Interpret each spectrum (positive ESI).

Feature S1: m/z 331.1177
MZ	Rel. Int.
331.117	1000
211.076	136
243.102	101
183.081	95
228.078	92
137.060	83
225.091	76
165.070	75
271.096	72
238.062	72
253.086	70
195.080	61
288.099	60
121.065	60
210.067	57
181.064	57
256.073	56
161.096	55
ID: Ion formula C18H19O6+; adduct and structure open. Elutes at 4.3 min.
Peaks:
- 331.117 C18H19O6+ precursor
- 288.099 C16H16O5+•
- 271.096 C16H15O4+ loss of C2H4O2
- 256.073 C15H12O4+•
- 253.086 C16H13O3+ loss of C2H6O3
- 243.102 C15H15O3+ loss of C3H4O3
- 238.062 C15H10O3+•
- 228.078 C14H12O3+•
- 225.091 C15H13O2+
- 210.067 C14H10O2+•
- 195.080 C14H11O+
- 183.081 C13H11O+
- 181.064 C13H9O+
- 165.070 C13H9+
- 161.096 C11H13O+
- 137.060 C8H9O2+
- 121.065 C8H9O+

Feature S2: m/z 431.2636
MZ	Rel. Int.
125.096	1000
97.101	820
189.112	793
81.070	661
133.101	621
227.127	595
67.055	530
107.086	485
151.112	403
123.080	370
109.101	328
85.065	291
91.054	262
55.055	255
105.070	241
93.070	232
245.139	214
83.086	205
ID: Tentative composition C22H39O8+. Elutes at 4.3 min.
Peaks:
- 227.127 C12H19O4+
- 189.112 C9H17O4+
- 151.112 C10H15O+
- 133.101 C10H13+
- 125.096 C8H13O+
- 123.080 C8H11O+
- 109.101 C8H13+
- 107.086 C8H11+
- 105.070 C8H9+
- 97.101 C7H13+
- 93.070 C7H9+
- 91.054 C7H7+
- 85.065 C5H9O+
- 83.086 C6H11+
- 81.070 C6H9+
- 67.055 C5H7+
- 55.055 C4H7+

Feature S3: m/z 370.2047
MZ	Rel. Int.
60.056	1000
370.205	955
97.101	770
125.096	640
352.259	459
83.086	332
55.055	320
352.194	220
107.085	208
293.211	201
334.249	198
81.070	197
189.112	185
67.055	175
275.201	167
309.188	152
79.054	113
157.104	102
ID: Tentative composition C19H32NO4S+. Elutes at 4.4 min.
Peaks:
- 370.205 C19H32NO4S+ precursor
- 352.194 C19H30NO3S+ loss of H2O
- 309.188 C18H29O2S+ loss of CH3NO2
- 293.211 C18H29O3+ loss of CH3NOS
- 275.201 C18H27O2+ loss of CH5NO2S
- 189.112 C9H17O4+
- 157.104 C9H17S+
- 125.096 C8H13O+
- 107.085 C8H11+
- 97.101 C7H13+
- 83.086 C6H11+
- 81.070 C6H9+
- 79.054 C6H7+
- 67.055 C5H7+
- 55.055 C4H7+

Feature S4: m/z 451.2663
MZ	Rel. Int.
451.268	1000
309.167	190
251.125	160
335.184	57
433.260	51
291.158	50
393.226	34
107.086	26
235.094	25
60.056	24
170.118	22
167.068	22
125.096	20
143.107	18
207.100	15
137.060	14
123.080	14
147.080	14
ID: C23H40NaO7+; most likely C23H40O7 as [M+Na]+. No structure assigned. A better scan would help confirm this. Elutes at 4.4 min.
Peaks:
- 451.268 C23H40NaO7+ precursor
- 335.184 C17H28NaO5+
- 309.167 C15H26NaO5+
- 251.125 C12H20NaO4+
- 235.094 C11H16NaO4+
- 207.100 C10H16NaO3+
- 167.068 C7H12NaO3+
- 147.080 C10H11O+
- 143.107 C8H15O2+
- 137.060 C8H9O2+
- 125.096 C8H13O+
- 123.080 C8H11O+
- 107.086 C8H11+

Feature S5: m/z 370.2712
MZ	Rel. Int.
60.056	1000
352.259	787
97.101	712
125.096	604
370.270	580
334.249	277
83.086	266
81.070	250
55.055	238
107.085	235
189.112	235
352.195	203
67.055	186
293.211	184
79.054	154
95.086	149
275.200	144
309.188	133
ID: Tentative composition C19H36N3O4+. Elutes at 4.4 min.
Peaks:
- 370.270 C19H36N3O4+ precursor
- 352.259 C19H34N3O3+ loss of H2O
- 334.249 C19H32N3O2+ loss of 2 H2O
- 293.211 C18H29O3+ loss of CH7N3O
- 275.200 C18H27O2+ loss of CH9N3O2
- 189.112 C9H17O4+
- 125.096 C8H13O+
- 107.085 C8H11+
- 97.101 C7H13+
- 95.086 C7H11+
- 83.086 C6H11+
- 81.070 C6H9+
- 79.054 C6H7+
- 67.055 C5H7+
- 55.055 C4H7+

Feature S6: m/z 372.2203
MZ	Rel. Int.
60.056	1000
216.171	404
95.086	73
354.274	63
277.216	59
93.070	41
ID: Tentative composition C19H34NO4S+. Another ion of the same compound would help confirm this. Elutes at 4.5 min.
Peaks:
- 277.216 C18H29O2+ loss of CH5NO2S
- 95.086 C7H11+
- 93.070 C7H9+

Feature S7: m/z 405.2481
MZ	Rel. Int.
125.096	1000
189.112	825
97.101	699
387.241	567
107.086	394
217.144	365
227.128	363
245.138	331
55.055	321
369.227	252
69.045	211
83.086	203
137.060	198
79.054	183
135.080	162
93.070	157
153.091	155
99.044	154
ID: Tentative composition C20H37O8+. Elutes at 4.5 min.
Peaks:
- 369.227 C20H33O6+ loss of 2 H2O
- 245.138 C12H21O5+
- 227.128 C12H19O4+
- 217.144 C11H21O4+
- 189.112 C9H17O4+
- 153.091 C9H13O2+
- 137.060 C8H9O2+
- 135.080 C9H11O+
- 125.096 C8H13O+
- 107.086 C8H11+
- 99.044 C5H7O2+
- 97.101 C7H13+
- 93.070 C7H9+
- 83.086 C6H11+
- 79.054 C6H7+
- 55.055 C4H7+

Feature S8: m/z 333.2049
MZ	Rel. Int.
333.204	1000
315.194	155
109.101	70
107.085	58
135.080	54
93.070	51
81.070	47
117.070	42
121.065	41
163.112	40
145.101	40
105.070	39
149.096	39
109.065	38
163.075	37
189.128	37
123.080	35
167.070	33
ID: Tentative composition C20H29O4+. Elutes at 4.5 min.
Peaks:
- 333.204 C20H29O4+ precursor
- 189.128 C13H17O+
- 167.070 C9H11O3+
- 163.112 C11H15O+
- 163.075 C10H11O2+
- 149.096 C10H13O+
- 145.101 C11H13+
- 135.080 C9H11O+
- 123.080 C8H11O+
- 121.065 C8H9O+
- 117.070 C9H9+
- 109.101 C8H13+
- 109.065 C7H9O+
- 107.085 C8H11+
- 105.070 C8H9+
- 93.070 C7H9+
- 81.070 C6H9+

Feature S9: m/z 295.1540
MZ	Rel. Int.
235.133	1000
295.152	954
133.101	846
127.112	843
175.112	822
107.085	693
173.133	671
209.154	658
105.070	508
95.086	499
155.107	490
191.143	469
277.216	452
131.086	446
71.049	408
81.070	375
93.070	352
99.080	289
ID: Tentative formulas, best first: C16H23O5+ (score 0.85, explains 95%). If right, neutral C16H22O5, [M+H]+. Under C16H23O5+: fragment formulas: 235.133 C14H19O3+, 209.154 C13H21O2+, 191.143 C13H19O+, 175.112 C12H15O+, 173.133 C13H17+, 155.107 C9H15O2+, 133.101 C10H13+, 131.086 C10H11+, 127.112 C8H15O+, 107.085 C8H11+, 105.070 C8H9+, 99.080 C6H11O+, 95.086 C7H11+, 93.070 C7H9+, 81.070 C6H9+, 71.049 C4H7O+. Mass differences fit C2H4O2 to 235.133, C3H2O3 to 209.154, C6H10O5 to 133.101. Elutes at 4.6 min.

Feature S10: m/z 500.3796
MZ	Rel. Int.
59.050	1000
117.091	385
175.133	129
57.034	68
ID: [M+NH4]+ of C24H50O9, probably PPG (8), CC(O)COC(C)COC(C)COC(C)COC(C)COC(C)COC(C)COC(C)CO. Elutes at 4.6 min.
Possible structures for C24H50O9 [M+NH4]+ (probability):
- PPG (8), CC(O)COC(C)COC(C)COC(C)COC(C)COC(C)COC(C)COC(C)CO 0.72
- CC(O)COC(C)COC(C)COC(C)COCC(C)OCC(C)OCC(C)OCC(C)O 0.06
- not listed 0.22
Peaks:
- 175.133 C9H19O3+
- 117.091 C6H13O2+
- 59.050 C3H7O+
- 57.034 C3H5O+

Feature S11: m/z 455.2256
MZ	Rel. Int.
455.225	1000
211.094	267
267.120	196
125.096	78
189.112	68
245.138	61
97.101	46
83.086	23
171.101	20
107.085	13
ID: Tentative composition C21H36NaO9+. Elutes at 4.6 min.
Peaks:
- 455.225 C21H36NaO9+ precursor
- 267.120 C12H20NaO5+
- 245.138 C12H21O5+
- 211.094 C9H16NaO4+
- 189.112 C9H17O4+
- 171.101 C9H15O3+
- 125.096 C8H13O+
- 107.085 C8H11+
- 97.101 C7H13+
- 83.086 C6H11+

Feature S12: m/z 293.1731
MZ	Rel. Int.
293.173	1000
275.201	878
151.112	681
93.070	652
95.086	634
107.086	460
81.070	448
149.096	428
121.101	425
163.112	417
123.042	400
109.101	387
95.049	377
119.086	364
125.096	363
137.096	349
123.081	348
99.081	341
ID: Tentative composition C15H26NaO4+. Another ion of the same compound would help confirm this. Elutes at 4.6 min.
Peaks:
- 293.173 C15H26NaO4+ precursor
- 163.112 C11H15O+
- 151.112 C10H15O+
- 149.096 C10H13O+
- 137.096 C9H13O+
- 125.096 C8H13O+
- 123.081 C8H11O+
- 123.042 C5H8NaO2+
- 121.101 C9H13+
- 119.086 C9H11+
- 109.101 C8H13+
- 107.086 C8H11+
- 99.081 C6H11O+
- 95.086 C7H11+
- 95.049 C6H7O+
- 93.070 C7H9+
- 81.070 C6H9+

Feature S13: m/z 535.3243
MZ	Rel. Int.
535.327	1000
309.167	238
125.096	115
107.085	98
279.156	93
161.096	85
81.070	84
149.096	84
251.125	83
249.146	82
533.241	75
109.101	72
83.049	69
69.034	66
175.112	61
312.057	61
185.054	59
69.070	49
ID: Tentative formulas, best first: C28H48NaO8+ (score 0.33, explains 84%). Small ions: 149.096 C10H13O+, 109.101 C8H13+, 107.085 C8H11+, 83.049 C5H7O+, 81.070 C6H9+, 69.070 C5H9+, 69.034 C4H5O+. Elutes at 4.6 min.

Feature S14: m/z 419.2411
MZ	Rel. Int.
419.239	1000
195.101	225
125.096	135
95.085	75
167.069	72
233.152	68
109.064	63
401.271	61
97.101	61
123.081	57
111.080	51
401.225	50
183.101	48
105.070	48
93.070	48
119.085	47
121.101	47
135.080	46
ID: Small ions: 135.080 C9H11O+, 125.096 C8H13O+, 123.081 C8H11O+, 121.101 C9H13+, 119.085 C9H11+, 111.080 C7H11O+, 105.070 C8H9+, 97.101 C7H13+, 95.085 C7H11+, 93.070 C7H9+. Elutes at 4.6 min.

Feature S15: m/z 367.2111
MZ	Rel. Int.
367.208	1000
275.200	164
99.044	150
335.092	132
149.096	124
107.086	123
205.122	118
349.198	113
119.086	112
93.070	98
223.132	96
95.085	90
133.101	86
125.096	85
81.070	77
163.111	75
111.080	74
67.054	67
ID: Small ions: 149.096 C10H13O+, 133.101 C10H13+, 125.096 C8H13O+, 119.086 C9H11+, 111.080 C7H11O+, 107.086 C8H11+, 99.044 C5H7O2+, 95.085 C7H11+, 93.070 C7H9+, 81.070 C6H9+, 67.054 C5H7+. Elutes at 4.6 min.

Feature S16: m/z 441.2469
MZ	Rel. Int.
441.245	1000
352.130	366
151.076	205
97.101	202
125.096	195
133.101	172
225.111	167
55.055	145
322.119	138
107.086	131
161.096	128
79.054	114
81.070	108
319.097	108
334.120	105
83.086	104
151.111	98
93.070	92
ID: Small ions: 151.076 C9H11O2+, 133.101 C10H13+, 125.096 C8H13O+, 107.086 C8H11+, 97.101 C7H13+, 93.070 C7H9+, 83.086 C6H11+, 81.070 C6H9+, 79.054 C6H7+. Elutes at 4.7 min.

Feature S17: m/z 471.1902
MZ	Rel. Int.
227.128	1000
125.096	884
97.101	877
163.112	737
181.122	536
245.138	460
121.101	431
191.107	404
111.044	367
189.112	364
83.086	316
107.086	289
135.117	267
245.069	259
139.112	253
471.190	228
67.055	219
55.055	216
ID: Tentative formulas, best first: C20H31N4O7S+ (score 0.30, explains 100%). Small ions: 163.112 C11H15O+, 139.112 C9H15O+, 135.117 C10H15+, 125.096 C8H13O+, 121.101 C9H13+, 111.044 C6H7O2+, 107.086 C8H11+, 97.101 C7H13+, 83.086 C6H11+, 67.055 C5H7+, 55.055 C4H7+. Elutes at 4.7 min.

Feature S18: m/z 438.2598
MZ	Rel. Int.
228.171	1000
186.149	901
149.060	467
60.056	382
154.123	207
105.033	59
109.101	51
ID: Tentative composition C22H36N3O6+. Elutes at 4.7 min.
Peaks:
- 228.171 C11H22N3O2+
- 186.149 C10H20NO2+
- 154.123 C9H16NO+
- 149.060 C9H9O2+
- 109.101 C8H13+
- 105.033 C7H5O+

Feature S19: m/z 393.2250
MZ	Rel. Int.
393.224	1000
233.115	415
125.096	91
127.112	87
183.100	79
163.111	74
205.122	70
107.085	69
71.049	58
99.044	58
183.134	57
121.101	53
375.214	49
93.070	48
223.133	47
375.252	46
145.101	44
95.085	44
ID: C20H34NaO6+; most likely C20H34O6 as [M+Na]+. No structure assigned. Elutes at 4.7 min.
Peaks:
- 393.224 C20H34NaO6+ precursor
- 375.214 C20H32NaO5+ loss of H2O
- 233.115 C12H18NaO3+
- 223.133 C13H19O3+
- 205.122 C13H17O2+
- 163.111 C11H15O+
- 145.101 C11H13+
- 127.112 C8H15O+
- 125.096 C8H13O+
- 121.101 C9H13+
- 107.085 C8H11+
- 99.044 C5H7O2+
- 95.085 C7H11+
- 93.070 C7H9+
- 71.049 C4H7O+

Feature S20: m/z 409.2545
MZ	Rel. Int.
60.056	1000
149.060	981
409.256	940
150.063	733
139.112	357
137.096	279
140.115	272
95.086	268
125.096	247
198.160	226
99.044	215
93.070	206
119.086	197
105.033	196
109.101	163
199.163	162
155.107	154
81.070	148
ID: Small ions: 155.107 C9H15O2+, 139.112 C9H15O+, 137.096 C9H13O+, 125.096 C8H13O+, 119.086 C9H11+, 109.101 C8H13+, 99.044 C5H7O2+, 95.086 C7H11+, 93.070 C7H9+, 81.070 C6H9+. Elutes at 4.7 min.

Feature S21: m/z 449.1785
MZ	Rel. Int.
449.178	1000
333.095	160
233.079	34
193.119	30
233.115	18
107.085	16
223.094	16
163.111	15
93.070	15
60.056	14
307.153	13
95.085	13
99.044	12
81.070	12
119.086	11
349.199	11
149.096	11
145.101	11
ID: Tentative composition C21H30NaO9+. Elutes at 4.8 min.
Peaks:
- 449.178 C21H30NaO9+ precursor
- 349.199 C18H30NaO5+ loss of C3O4
- 333.095 C15H18NaO7+
- 307.153 C17H23O5+
- 233.115 C12H18NaO3+
- 233.079 C11H14NaO4+
- 223.094 C10H16NaO4+
- 193.119 C10H18NaO2+
- 163.111 C11H15O+
- 149.096 C10H13O+
- 145.101 C11H13+
- 119.086 C9H11+
- 107.085 C8H11+
- 99.044 C5H7O2+
- 95.085 C7H11+
- 93.070 C7H9+
- 81.070 C6H9+

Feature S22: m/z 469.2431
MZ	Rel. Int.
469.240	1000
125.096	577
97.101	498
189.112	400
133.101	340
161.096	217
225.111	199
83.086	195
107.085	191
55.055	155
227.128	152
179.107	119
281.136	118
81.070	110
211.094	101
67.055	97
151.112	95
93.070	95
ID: Tentative formulas, best first: C25H33N4O5+ (score 0.09, explains 100%). Small ions: 151.112 C10H15O+, 133.101 C10H13+, 125.096 C8H13O+, 107.085 C8H11+, 97.101 C7H13+, 93.070 C7H9+, 83.086 C6H11+, 81.070 C6H9+, 67.055 C5H7+, 55.055 C4H7+. Elutes at 4.8 min.

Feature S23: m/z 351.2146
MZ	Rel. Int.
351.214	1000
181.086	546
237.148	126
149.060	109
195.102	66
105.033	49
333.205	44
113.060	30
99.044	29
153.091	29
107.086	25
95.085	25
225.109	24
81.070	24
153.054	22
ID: Tentative composition C18H32NaO5+. Another ion of the same compound would help confirm this. Elutes at 4.8 min.
Peaks:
- 351.214 C18H32NaO5+ precursor
- 333.205 C18H30NaO4+ loss of H2O
- 237.148 C14H21O3+
- 225.109 C10H18NaO4+
- 195.102 C11H15O3+
- 181.086 C10H13O3+
- 153.091 C9H13O2+
- 153.054 C8H9O3+
- 149.060 C9H9O2+
- 113.060 C6H9O2+
- 107.086 C8H11+
- 105.033 C7H5O+
- 99.044 C5H7O2+
- 95.085 C7H11+
- 81.070 C6H9+

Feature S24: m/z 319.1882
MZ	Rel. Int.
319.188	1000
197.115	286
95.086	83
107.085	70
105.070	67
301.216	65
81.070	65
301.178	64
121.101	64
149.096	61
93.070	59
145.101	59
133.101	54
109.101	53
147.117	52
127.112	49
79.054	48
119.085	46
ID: Tentative composition C17H28NaO4+. Another ion of the same compound would help confirm this. Elutes at 4.8 min.
Peaks:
- 319.188 C17H28NaO4+ precursor
- 301.178 C17H26NaO3+ loss of H2O
- 197.115 C9H18NaO3+
- 149.096 C10H13O+
- 147.117 C11H15+
- 145.101 C11H13+
- 133.101 C10H13+
- 127.112 C8H15O+
- 121.101 C9H13+
- 119.085 C9H11+
- 109.101 C8H13+
- 107.085 C8H11+
- 105.070 C8H9+
- 95.086 C7H11+
- 93.070 C7H9+
- 81.070 C6H9+
- 79.054 C6H7+

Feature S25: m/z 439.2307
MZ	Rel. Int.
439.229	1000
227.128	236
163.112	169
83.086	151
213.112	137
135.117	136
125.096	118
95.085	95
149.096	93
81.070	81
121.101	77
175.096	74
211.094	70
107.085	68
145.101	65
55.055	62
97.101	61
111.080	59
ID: C21H36NaO8+; most likely C21H36O8 as [M+Na]+. No structure assigned. A better scan would help confirm this. Elutes at 4.8 min.
Peaks:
- 439.229 C21H36NaO8+ precursor
- 227.128 C12H19O4+
- 213.112 C11H17O4+
- 211.094 C9H16NaO4+
- 175.096 C8H15O4+
- 163.112 C11H15O+
- 149.096 C10H13O+
- 145.101 C11H13+
- 135.117 C10H15+
- 125.096 C8H13O+
- 121.101 C9H13+
- 111.080 C7H11O+
- 107.085 C8H11+
- 97.101 C7H13+
- 95.085 C7H11+
- 83.086 C6H11+
- 81.070 C6H9+
- 55.055 C4H7+

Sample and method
Source given for the study: environmental samples
Instrument: Q Exactive
Study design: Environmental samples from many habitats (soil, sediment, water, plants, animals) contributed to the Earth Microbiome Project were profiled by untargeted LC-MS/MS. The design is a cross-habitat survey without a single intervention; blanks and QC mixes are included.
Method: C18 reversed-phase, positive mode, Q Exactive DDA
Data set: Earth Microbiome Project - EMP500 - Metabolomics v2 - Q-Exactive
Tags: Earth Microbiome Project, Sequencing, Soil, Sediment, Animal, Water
